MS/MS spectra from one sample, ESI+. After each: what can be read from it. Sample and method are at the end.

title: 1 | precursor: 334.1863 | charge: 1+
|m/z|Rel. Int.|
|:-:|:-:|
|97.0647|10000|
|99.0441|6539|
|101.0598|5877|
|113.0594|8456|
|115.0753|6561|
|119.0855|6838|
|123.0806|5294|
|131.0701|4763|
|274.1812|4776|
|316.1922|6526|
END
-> Tentative composition C15H28NO7+. This spectrum alone may not be enough to confirm it. Retention 582 s.
Peak assignments: m/z 97.0647 C6H9O+; m/z 99.0441 C5H7O2+; m/z 101.0598 C5H9O2+; m/z 113.0594 C6H9O2+; m/z 115.0753 C6H11O2+; m/z 119.0855 C9H11+; m/z 123.0806 C8H11O+; m/z 131.0701 C6H11O3+

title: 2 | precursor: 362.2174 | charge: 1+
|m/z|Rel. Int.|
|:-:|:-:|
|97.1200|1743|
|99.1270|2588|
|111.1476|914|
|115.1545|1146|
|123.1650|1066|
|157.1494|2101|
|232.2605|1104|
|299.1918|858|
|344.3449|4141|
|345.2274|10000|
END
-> Tentative composition C17H32NO7+. A better scan would help confirm this. Some main peaks are unassigned, so the spectrum may be mixed. Retention 579 s.

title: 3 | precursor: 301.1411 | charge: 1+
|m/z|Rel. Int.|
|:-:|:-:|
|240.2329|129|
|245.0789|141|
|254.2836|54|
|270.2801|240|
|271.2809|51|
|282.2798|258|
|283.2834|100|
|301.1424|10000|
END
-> Tentative composition C16H22NaO4+. A better scan would help confirm this. Retention 558 s.

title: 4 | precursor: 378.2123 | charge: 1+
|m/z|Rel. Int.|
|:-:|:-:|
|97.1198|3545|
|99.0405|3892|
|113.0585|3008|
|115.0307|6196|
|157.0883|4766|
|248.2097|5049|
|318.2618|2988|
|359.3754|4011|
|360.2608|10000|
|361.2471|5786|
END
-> Formula: undetermined. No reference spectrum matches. Retention 578 s.

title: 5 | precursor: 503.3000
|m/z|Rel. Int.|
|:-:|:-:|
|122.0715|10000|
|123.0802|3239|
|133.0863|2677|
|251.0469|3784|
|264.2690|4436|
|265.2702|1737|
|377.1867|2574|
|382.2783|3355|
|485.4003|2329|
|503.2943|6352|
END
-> By mass alone: 133.0863 C6H13O3+, 122.0715 C6H8N3+. Commonly read as 133.0863 (polyethylene glycol unit), though other structures fit. Formula: undetermined. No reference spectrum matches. Retention 551 s.

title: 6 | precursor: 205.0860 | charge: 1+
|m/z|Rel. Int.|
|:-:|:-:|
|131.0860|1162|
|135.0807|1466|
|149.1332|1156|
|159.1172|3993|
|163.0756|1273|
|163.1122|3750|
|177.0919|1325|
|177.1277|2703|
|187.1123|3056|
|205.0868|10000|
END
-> Tentative composition C12H13O3+. A better scan would help confirm this. Retention 593 s.

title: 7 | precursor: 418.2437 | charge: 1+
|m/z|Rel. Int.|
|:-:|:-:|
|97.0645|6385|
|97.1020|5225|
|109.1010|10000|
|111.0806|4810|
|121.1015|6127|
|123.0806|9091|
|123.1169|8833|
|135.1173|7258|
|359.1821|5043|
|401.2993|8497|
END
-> Tentative composition C20H36NO8+. A better scan would help confirm this. Retention 551 s.
Peak assignments: m/z 97.0645 C6H9O+; m/z 97.1020 C7H13+; m/z 109.1010 C8H13+; m/z 111.0806 C7H11O+; m/z 121.1015 C9H13+; m/z 123.0806 C8H11O+; m/z 123.1169 C9H15+; m/z 135.1173 C10H15+

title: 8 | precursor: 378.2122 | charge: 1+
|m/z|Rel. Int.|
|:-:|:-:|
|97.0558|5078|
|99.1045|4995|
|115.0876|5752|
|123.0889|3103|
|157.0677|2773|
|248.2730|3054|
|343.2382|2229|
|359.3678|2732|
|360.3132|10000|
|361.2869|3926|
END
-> Formula: undetermined. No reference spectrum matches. Retention 556 s.

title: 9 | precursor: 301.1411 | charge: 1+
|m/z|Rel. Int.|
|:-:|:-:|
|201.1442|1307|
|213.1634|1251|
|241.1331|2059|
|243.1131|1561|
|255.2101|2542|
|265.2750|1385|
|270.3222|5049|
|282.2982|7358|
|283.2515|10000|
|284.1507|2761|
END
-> Tentative composition C16H22NaO4+. Some main peaks are unassigned, so the spectrum may be mixed. Retention 559 s.

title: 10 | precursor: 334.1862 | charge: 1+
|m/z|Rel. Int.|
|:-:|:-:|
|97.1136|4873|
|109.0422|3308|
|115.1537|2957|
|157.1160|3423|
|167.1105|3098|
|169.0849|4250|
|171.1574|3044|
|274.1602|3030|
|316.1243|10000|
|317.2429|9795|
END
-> Tentative composition C15H28NO7+. A better scan would help confirm this. Some main peaks are unassigned, so the spectrum may be mixed. Retention 559 s.

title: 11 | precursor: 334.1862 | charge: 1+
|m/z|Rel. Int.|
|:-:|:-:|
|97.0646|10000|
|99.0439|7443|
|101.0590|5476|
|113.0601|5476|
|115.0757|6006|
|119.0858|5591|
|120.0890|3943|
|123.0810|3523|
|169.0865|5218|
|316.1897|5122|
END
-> Likely formula C15H24O7 ([M+NH4]+, ion C15H28NO7+). A better scan would help confirm this. Retention 559 s.
Peak assignments: m/z 97.0646 C6H9O+; m/z 99.0439 C5H7O2+; m/z 101.0590 C5H9O2+; m/z 113.0601 C6H9O2+; m/z 115.0757 C6H11O2+; m/z 119.0858 C9H11+; m/z 123.0810 C8H11O+; m/z 169.0865 C9H13O3+ (loss of C6H15NO4)

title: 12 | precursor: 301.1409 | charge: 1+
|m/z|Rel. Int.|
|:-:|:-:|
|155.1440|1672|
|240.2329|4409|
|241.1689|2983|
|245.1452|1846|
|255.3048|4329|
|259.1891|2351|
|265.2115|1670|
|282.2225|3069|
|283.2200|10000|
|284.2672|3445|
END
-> Tentative composition C16H22NaO4+. A better scan would help confirm this. Some main peaks are unassigned, so the spectrum may be mixed. Retention 571 s.

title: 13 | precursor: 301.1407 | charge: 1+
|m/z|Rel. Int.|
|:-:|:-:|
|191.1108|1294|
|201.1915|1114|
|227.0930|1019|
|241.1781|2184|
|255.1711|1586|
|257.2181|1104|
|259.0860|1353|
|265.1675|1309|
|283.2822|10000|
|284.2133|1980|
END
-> The ion is C16H22NaO4+. Another ion of the same compound would help confirm this. Some main peaks are unassigned, so the spectrum may be mixed. Retention 582 s.

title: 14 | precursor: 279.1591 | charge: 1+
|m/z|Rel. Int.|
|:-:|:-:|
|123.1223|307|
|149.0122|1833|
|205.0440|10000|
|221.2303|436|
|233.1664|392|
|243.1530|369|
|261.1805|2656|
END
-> The ion is C16H23O4+. A better scan would help confirm this. Some main peaks are unassigned, so the spectrum may be mixed. Retention 566 s.

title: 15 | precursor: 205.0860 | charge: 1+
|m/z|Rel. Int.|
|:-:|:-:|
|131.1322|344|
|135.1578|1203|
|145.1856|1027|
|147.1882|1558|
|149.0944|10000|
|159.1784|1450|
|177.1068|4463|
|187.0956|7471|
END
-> Tentative composition C12H13O3+. A better scan would help confirm this. Some main peaks are unassigned, so the spectrum may be mixed. Retention 571 s.

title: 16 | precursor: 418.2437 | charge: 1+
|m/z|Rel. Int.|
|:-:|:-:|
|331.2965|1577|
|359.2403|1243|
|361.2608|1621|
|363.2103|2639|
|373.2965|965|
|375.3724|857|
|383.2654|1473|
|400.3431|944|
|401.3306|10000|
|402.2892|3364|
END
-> Tentative composition C20H36NO8+. A better scan would help confirm this. Some main peaks are unassigned, so the spectrum may be mixed. Retention 551 s.

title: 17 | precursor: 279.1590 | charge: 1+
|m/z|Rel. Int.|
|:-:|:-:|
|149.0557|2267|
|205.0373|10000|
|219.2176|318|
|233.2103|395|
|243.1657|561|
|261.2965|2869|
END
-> The ion is C16H23O4+. A better scan would help confirm this. Some main peaks are unassigned, so the spectrum may be mixed. Retention 578 s.

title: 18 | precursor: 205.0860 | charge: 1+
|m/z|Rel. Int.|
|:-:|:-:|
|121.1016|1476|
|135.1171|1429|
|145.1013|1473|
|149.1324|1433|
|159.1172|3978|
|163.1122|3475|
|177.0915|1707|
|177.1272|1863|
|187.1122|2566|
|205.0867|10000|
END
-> Tentative composition C12H13O3+. A better scan would help confirm this. Retention 570 s.

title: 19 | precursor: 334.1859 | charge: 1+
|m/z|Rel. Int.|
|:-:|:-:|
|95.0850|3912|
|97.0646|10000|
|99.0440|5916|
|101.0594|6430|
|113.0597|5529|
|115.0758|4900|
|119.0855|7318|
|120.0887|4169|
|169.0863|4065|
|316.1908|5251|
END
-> Tentative composition C15H28NO7+. This spectrum alone may not be enough to confirm it. Retention 569 s.
Peak assignments: m/z 95.0850 C7H11+; m/z 97.0646 C6H9O+; m/z 99.0440 C5H7O2+; m/z 101.0594 C5H9O2+; m/z 113.0597 C6H9O2+; m/z 115.0758 C6H11O2+; m/z 119.0855 C9H11+; m/z 169.0863 C9H13O3+ (loss of C6H15NO4)

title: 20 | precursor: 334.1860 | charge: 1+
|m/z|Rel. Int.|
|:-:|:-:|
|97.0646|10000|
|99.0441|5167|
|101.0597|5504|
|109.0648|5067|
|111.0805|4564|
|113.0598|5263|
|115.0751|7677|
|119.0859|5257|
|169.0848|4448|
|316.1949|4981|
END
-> Tentative composition C15H28NO7+. A better scan would help confirm this. Retention 595 s.
Peak assignments: m/z 97.0646 C6H9O+; m/z 99.0441 C5H7O2+; m/z 101.0597 C5H9O2+; m/z 109.0648 C7H9O+; m/z 111.0805 C7H11O+; m/z 113.0598 C6H9O2+; m/z 115.0751 C6H11O2+; m/z 119.0859 C9H11+

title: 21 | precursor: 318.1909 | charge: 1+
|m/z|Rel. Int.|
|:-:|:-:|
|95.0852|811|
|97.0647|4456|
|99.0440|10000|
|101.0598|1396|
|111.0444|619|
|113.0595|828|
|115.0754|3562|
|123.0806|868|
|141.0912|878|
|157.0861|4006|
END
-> Likely formula C15H24O6 ([M+NH4]+, ion C15H28NO6+). Retention 586 s.
Chance of each structure for C15H24O6 [M+NH4]+: CC=COC1C(C2COC(C)(C)O2)OC2OC(C)(C)OC21, p=0.11; other, p=0.89
Peak assignments: m/z 95.0852 C7H11+; m/z 97.0647 C6H9O+; m/z 99.0440 C5H7O2+; m/z 101.0598 C5H9O2+; m/z 111.0444 C6H7O2+; m/z 113.0595 C6H9O2+; m/z 115.0754 C6H11O2+; m/z 123.0806 C8H11O+ (loss of C7H17NO5); m/z 141.0912 C8H13O2+ (loss of C7H15NO4); m/z 157.0861 C8H13O3+ (loss of C7H15NO3)

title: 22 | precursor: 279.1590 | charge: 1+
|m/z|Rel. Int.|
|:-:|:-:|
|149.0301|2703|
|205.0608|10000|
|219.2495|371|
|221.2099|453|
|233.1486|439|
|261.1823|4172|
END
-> The ion is C16H23O4+. A better scan would help confirm this. Some main peaks are unassigned, so the spectrum may be mixed. Retention 591 s.

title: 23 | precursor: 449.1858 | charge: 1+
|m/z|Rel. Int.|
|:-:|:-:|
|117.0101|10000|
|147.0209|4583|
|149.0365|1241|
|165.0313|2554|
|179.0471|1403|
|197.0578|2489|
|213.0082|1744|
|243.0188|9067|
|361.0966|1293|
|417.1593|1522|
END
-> Tentative composition C20H35O7P2+. Retention 583 s.
Peak assignments: m/z 147.0209 C5H8O3P+; m/z 149.0365 C5H10O3P+; m/z 165.0313 C5H10O4P+; m/z 179.0471 C6H12O4P+; m/z 213.0082 C5H11O5P2+; m/z 243.0188 C6H13O6P2+; m/z 361.0966 C15H23O6P2+ (loss of C5H12O); m/z 417.1593 C19H31O6P2+ (loss of CH4O)

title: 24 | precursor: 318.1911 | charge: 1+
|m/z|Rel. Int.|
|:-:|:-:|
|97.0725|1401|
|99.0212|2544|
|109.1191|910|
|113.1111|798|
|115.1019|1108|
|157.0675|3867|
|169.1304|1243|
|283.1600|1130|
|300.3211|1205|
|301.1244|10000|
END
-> The ion is C15H28NO6+. A better scan would help confirm this. Some main peaks are unassigned, so the spectrum may be mixed. Retention 561 s.

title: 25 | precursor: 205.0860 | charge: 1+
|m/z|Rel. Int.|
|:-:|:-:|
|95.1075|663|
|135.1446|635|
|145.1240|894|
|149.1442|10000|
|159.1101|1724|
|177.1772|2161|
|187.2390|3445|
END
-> Tentative composition C12H13O3+. A better scan would help confirm this. Some main peaks are unassigned, so the spectrum may be mixed. Retention 594 s.

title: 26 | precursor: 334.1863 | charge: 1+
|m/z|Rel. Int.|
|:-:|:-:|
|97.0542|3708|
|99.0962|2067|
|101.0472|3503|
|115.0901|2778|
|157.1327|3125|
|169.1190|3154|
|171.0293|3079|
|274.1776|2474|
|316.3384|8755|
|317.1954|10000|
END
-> Formula: undetermined. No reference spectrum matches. Retention 582 s.

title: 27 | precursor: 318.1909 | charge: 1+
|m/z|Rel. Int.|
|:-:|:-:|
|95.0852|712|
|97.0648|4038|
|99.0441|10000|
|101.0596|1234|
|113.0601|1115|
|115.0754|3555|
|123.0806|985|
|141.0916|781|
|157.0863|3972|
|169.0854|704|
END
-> Likely formula C15H24O6 ([M+NH4]+, ion C15H28NO6+). Retention 595 s.
Chance of each structure for C15H24O6 [M+NH4]+: CC=COC1C(C2COC(C)(C)O2)OC2OC(C)(C)OC21, p=0.11; other, p=0.89
Peak assignments: m/z 95.0852 C7H11+; m/z 97.0648 C6H9O+; m/z 99.0441 C5H7O2+; m/z 101.0596 C5H9O2+; m/z 113.0601 C6H9O2+; m/z 115.0754 C6H11O2+; m/z 123.0806 C8H11O+ (loss of C7H17NO5); m/z 141.0916 C8H13O2+ (loss of C7H15NO4); m/z 157.0863 C8H13O3+ (loss of C7H15NO3); m/z 169.0854 C9H13O3+ (loss of C6H15NO3)

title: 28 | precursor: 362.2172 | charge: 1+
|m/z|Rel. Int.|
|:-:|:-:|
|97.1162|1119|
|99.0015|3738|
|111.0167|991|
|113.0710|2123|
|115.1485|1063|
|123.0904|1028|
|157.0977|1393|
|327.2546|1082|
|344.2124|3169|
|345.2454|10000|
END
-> The ion is C17H32NO7+. A better scan would help confirm this. Some main peaks are unassigned, so the spectrum may be mixed. Retention 592 s.

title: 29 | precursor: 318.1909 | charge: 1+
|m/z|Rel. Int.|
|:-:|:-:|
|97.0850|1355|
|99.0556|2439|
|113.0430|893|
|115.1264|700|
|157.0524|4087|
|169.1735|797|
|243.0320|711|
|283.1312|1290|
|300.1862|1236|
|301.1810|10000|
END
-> The ion is C15H28NO6+. A better scan would help confirm this. Some main peaks are unassigned, so the spectrum may be mixed. Retention 587 s.

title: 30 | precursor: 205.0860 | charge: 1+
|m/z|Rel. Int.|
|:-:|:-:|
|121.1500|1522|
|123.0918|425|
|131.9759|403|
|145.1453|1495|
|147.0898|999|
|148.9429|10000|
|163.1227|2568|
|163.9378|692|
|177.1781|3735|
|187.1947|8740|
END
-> Tentative composition C12H13O3+. A better scan would help confirm this. Some main peaks are unassigned, so the spectrum may be mixed. Retention 583 s.

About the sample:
Species: Homo sapiens
Acquired on: LTQ Orbitrap Velos
Time: 48 h
Extract: chloroform/methanol lipid phase (MPLEx)
Material: hepatocarcinoma cell line cells
Method: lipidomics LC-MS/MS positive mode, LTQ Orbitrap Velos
Treatment: mock infection (no virus)
Project: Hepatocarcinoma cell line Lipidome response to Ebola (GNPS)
Tags: omics, lipidomics, Ebola
